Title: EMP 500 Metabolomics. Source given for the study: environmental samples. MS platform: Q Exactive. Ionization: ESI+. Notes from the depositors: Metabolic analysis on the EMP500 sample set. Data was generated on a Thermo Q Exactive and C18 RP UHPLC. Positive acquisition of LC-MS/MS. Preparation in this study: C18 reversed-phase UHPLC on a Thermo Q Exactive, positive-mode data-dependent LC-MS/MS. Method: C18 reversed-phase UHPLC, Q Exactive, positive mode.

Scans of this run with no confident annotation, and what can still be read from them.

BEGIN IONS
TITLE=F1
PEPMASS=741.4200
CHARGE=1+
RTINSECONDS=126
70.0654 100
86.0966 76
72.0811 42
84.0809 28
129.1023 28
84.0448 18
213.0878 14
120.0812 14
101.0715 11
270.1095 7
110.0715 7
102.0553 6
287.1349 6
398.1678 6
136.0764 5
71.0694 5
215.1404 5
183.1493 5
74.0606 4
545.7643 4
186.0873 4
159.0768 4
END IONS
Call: Small ions: 136.0764 C8H10NO+, 120.0812 C8H10N+, 102.0553 C4H8NO2+, 101.0715 C4H9N2O+, 86.0966 C5H12N+, 84.0809 C5H10N+, 84.0448 C4H6NO+, 72.0811 C4H10N+, 70.0654 C4H8N+. Commonly read as 86.0966 (leucine or isoleucine immonium), 84.0809 (lysine or pipecolate immonium), 84.0448 (glutamate or glutamine fragment), though other structures fit.

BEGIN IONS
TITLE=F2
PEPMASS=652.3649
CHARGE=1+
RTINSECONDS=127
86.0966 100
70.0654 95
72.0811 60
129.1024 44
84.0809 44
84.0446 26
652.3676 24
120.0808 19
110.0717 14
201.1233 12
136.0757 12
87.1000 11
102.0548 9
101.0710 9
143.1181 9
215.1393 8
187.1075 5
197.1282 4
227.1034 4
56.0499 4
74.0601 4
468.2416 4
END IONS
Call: Small ions: 120.0808 C8H10N+, 102.0548 C4H8NO2+, 101.0710 C4H9N2O+, 86.0966 C5H12N+, 84.0809 C5H10N+, 84.0446 C4H6NO+, 72.0811 C4H10N+, 70.0654 C4H8N+. Commonly read as 120.0808 (phenylalanine immonium), 86.0966 (leucine or isoleucine immonium), 84.0809 (lysine or pipecolate immonium), though other structures fit.

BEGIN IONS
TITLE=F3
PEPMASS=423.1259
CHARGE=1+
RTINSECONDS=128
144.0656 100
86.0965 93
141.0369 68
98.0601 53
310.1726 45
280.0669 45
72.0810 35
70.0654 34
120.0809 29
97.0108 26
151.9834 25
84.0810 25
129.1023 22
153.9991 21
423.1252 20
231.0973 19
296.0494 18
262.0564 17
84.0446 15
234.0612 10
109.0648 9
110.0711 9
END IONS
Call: Small ions: 144.0656 C6H10NO3+, 120.0809 C8H10N+, 86.0965 C5H12N+, 84.0810 C5H10N+, 84.0446 C4H6NO+, 72.0810 C4H10N+, 70.0654 C4H8N+. Commonly read as 120.0809 (phenylalanine immonium), 86.0965 (leucine or isoleucine immonium), 84.0810 (lysine or pipecolate immonium), though other structures fit.
